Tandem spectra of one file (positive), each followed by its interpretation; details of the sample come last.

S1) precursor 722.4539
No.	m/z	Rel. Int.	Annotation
1	70.0659	44	C4H8N+
2	89.0603	71	C4H9O2+
3	96.0813	25	C6H10N+
4	114.0918	100	C6H12NO+
5	158.1177	19	C8H16NO2+
6	202.1438	31	C10H20NO3+
7	246.1701	63	C12H24NO4+
8	290.1960	73	C14H28NO5+
9	334.2221	57	C16H32NO6+
10	352.2329	17	C16H34NO7+
11	378.2484	28	C18H36NO7+
12	396.2592	34	C18H38NO8+
13	440.2852	61	C20H42NO9+
14	484.3117	65	C22H46NO10+
15	485.3143	27
16	528.3382	62	C24H50NO11+
17	529.3425	18
18	572.3653	31	C26H54NO12+
Annotation: Tentative composition C32H68NO16+. Confidence 0.56. RT 491 s.
Possible structures for C32H67NO16 [M+H]+ (probability): 11% OCCOCCOCCOCCOCCOCCOCCOCCNCCOCCOCCOCCOCCOCCOCCOCCO; 3% OCCOCCOCCOCCOCCOCCN(CCOCCOCCOCCOCCO)CCOCCOCCOCCOCCO (in silico); 86% not listed

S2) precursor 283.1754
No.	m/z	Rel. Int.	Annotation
1	57.0706	8	C4H9+
2	69.0707	7	C5H9+
3	73.0293	10	C3H5O2+
4	74.0971	25
5	81.0705	8	C6H9+
6	83.0862	4	C6H11+
7	87.0446	6	C4H7O2+
8	89.0604	100	C4H9O2+
9	90.0636	4
10	95.0861	7	C7H11+
11	97.1017	5	C7H13+
12	99.0446	19	C5H7O2+
13	107.0707	5	C4H11O3+
14	117.0548	5	C5H9O3+
15	123.1171	11	C9H15+
16	133.0861	29
17	143.0943	6
18	202.1072	11
Annotation: Likely Hexaethylene glycol, OCCOCCOCCOCCOCCOCCO (C12H26O7, [M+H]+). Likely class: Organooxygen compounds. Confidence 0.78. RT 480 s.
Possible structures for C12H26O7 [M+H]+ (probability): 78% Hexaethylene glycol, OCCOCCOCCOCCOCCOCCO; 22% not listed

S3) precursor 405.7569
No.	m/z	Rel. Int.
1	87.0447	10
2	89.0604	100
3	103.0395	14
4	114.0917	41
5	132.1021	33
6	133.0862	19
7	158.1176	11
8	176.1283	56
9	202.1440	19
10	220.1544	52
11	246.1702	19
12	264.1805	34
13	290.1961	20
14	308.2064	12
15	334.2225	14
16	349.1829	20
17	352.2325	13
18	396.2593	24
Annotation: Low-mass fragments fit 114.0917 C6H12NO+, 103.0395 C4H7O3+, 89.0604 C4H9O2+, 87.0447 C4H7O2+. Commonly read as 89.0604 (polyethylene glycol unit), though other structures fit. RT 498 s.

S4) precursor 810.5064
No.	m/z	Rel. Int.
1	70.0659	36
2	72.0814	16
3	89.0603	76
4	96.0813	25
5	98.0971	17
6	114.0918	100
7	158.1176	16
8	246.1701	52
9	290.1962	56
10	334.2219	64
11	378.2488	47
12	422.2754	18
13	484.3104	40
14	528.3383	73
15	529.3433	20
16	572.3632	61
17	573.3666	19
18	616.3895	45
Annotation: Low-mass fragments fit 114.0918 C6H12NO+, 98.0971 C6H12N+, 96.0813 C6H10N+, 89.0603 C4H9O2+, 72.0814 C4H10N+, 70.0659 C4H8N+. Commonly read as 89.0603 (polyethylene glycol unit), 70.0659 (proline immonium), though other structures fit. RT 500 s.

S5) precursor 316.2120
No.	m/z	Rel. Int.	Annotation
1	59.0500	13	C3H7O+
2	62.0609	6	C2H8NO+
3	81.0705	6	C6H9+
4	89.0604	13	C4H9O2+
5	102.0919	100	C5H12NO+
6	103.0759	14	C5H11O2+
7	103.0951	5
8	123.1172	26	C9H15+
9	133.0862	5
10	316.2118	9	C16H30NO5+ (precursor)
Annotation: Likely formula C16H29NO5 ([M+H]+, ion C16H30NO5+). Confidence 0.88. RT 496 s.
Possible structures for C16H29NO5 [M+H]+ (probability): 11% COC(=O)CCC(=O)OCCN1C(C)(C)CC(O)CC1(C)C; 3% CC1(C)CC(OC(=O)CCCC(=O)O)CC(C)(C)N1CCO (in silico); 3% COC(=O)CCC(=O)OC1CC(C)(C)N(CCO)C(C)(C)C1 (in silico); 83% not listed

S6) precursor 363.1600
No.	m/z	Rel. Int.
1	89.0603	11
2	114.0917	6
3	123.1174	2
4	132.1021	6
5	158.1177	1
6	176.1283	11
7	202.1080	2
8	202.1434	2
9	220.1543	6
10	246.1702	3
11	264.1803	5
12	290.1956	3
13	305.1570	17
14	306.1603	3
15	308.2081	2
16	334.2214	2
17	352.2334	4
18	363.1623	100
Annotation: Low-mass fragments fit 123.1174 C9H15+, 114.0917 C6H12NO+, 89.0603 C4H9O2+. Commonly read as 89.0603 (polyethylene glycol unit), though other structures fit. RT 491 s.

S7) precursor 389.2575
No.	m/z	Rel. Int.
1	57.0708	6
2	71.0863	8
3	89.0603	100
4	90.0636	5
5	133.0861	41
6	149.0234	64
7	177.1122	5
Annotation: Likely Octaethylene glycol, OCCOCCOCCOCCOCCOCCOCCOCCO (C16H34O9, [M+NH4]+). Likely class: Organooxygen compounds. What was isolated is the M+1 isotope of that ion. Confidence 0.81. RT 498 s.

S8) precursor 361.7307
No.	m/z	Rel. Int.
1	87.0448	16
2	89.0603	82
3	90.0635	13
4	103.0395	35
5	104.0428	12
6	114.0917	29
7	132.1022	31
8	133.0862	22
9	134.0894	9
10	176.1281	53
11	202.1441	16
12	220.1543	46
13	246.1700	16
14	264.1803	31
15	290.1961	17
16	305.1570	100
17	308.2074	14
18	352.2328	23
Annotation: Low-mass fragments fit 103.0395 C4H7O3+, 89.0603 C4H9O2+, 87.0448 C4H7O2+. Commonly read as 89.0603 (polyethylene glycol unit), though other structures fit. RT 490 s.

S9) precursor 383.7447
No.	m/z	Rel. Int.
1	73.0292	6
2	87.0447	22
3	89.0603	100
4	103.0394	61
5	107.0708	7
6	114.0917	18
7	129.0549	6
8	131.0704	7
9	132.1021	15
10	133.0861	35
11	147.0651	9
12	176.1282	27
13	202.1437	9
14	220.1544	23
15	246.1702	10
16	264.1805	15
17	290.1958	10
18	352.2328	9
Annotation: Low-mass fragments fit 107.0708 C4H11O3+, 103.0394 C4H7O3+, 89.0603 C4H9O2+, 87.0447 C4H7O2+, 73.0292 C3H5O2+. Commonly read as 89.0603 (polyethylene glycol unit), though other structures fit. RT 493 s.

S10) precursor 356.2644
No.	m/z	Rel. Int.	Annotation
1	73.0291	4	C3H5O2+
2	74.0972	100
3	75.1004	5
4	87.0448	16	C4H7O2+
5	89.0604	46	C4H9O2+
6	103.0395	40	C4H7O3+
7	133.0861	24
8	147.0654	11	C6H11O4+
Annotation: Tentative composition C16H38NO7+. The call may need more than this one scan. Confidence 0.54. RT 474 s.

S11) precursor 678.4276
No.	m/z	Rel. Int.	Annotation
1	70.0659	42	C4H8N+
2	89.0603	71	C4H9O2+
3	96.0814	24	C6H10N+
4	114.0917	100	C6H12NO+
5	158.1174	24	C8H16NO2+
6	202.1438	28	C10H20NO3+
7	246.1699	71	C12H24NO4+
8	290.1963	73	C14H28NO5+
9	334.2222	49	C16H32NO6+
10	352.2327	30	C16H34NO7+
11	378.2481	26
12	396.2593	56	C18H38NO8+
13	440.2851	86	C20H42NO9+
14	441.2881	25
15	484.3114	88	C22H46NO10+
16	485.3156	20
17	528.3382	54	C24H50NO11+
18	678.4241	23	C30H64NO15+ (precursor)
Annotation: Tentative composition C30H64NO15+. Confidence 0.52. RT 485 s.
Possible structures for C30H63NO15 [M+H]+ (probability): 9% OCCOCCOCCOCCOCCN(CCOCCOCCOCCOCCO)CCOCCOCCOCCOCCO (in silico); 4% OCCOCCOCCOCCOCCOCCOCCNCCOCCOCCOCCOCCOCCOCCOCCO; 87% not listed

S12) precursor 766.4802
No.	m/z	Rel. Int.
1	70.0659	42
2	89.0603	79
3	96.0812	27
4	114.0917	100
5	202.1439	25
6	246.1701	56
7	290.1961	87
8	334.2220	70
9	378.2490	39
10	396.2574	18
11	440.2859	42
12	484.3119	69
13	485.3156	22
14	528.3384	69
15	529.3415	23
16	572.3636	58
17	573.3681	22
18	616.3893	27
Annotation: Low-mass fragments fit 96.0812 C6H10N+, 89.0603 C4H9O2+, 70.0659 C4H8N+. Commonly read as 89.0603 (polyethylene glycol unit), 70.0659 (proline immonium), though other structures fit. RT 493 s.

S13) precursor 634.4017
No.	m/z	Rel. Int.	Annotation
1	70.0658	35	C4H8N+
2	89.0603	62	C4H9O2+
3	96.0813	19	C6H10N+
4	114.0917	100	C6H12NO+
5	158.1177	22	C8H16NO2+
6	202.1437	44	C10H20NO3+
7	246.1700	59	C12H24NO4+
8	290.1962	72	C14H28NO5+
9	308.2067	24	C14H30NO6+
10	334.2223	43	C16H32NO6+
11	352.2328	54	C16H34NO7+
12	396.2589	82	C18H38NO8+
13	397.2618	20
14	440.2851	99	C20H42NO9+
15	441.2889	25
16	484.3106	60
17	528.3376	37	C24H50NO11+
18	634.4011	29	C28H60NO14+ (precursor)
Annotation: Tentative composition C28H60NO14+. Confidence 0.67. RT 476 s.

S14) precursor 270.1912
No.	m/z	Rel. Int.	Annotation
1	58.0660	4
2	59.0500	82	C3H7O+
3	89.0603	81	C4H9O2+
4	90.0636	4
5	103.0758	100	C5H11O2+
6	104.0791	5
7	133.0860	35
8	147.1016	14	C7H15O3+
9	149.0597	4
10	253.1642	4	C11H25O6+ (NH3 lost)
Annotation: Likely 2,5,8,11,14-Pentaoxahexadecan-16-ol, COCCOCCOCCOCCOCCO (C11H24O6, [M+NH4]+). Likely class: Organooxygen compounds. Confidence 0.89. RT 492 s.
Possible structures for C11H24O6 [M+NH4]+ (probability): 89% 2,5,8,11,14-Pentaoxahexadecan-16-ol, COCCOCCOCCOCCOCCO; 11% not listed

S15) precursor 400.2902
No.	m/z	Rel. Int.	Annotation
1	73.0292	6	C3H5O2+
2	74.0971	100
3	87.0446	15	C4H7O2+
4	89.0603	61	C4H9O2+
5	103.0394	40	C4H7O3+
6	131.0701	5	C6H11O3+
7	133.0860	30
8	147.0652	14	C6H11O4+
9	177.1124	5	C8H17O4+
Annotation: Tentative composition C18H42NO8+. Confidence 0.55. RT 487 s.

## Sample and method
Species: Theonella swinhoei
Acquired on: Q Exactive
This injection: strain: yellow chemotype
Study: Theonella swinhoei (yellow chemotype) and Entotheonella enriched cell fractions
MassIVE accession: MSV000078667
